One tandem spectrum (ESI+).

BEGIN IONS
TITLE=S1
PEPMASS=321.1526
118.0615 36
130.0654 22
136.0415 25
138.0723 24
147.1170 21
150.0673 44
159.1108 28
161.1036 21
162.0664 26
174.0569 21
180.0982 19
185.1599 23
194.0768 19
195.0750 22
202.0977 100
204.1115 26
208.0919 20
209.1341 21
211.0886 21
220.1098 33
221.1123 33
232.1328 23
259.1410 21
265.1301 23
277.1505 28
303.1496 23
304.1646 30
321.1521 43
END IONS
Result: Low-mass fragments fit 147.1170 C11H15+. Formula: undetermined. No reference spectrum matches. It comes off at 2.0 min.

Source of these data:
Organisms in the study include: Homo sapiens, Rattus norvegicus
MS platform: maXis
Preparation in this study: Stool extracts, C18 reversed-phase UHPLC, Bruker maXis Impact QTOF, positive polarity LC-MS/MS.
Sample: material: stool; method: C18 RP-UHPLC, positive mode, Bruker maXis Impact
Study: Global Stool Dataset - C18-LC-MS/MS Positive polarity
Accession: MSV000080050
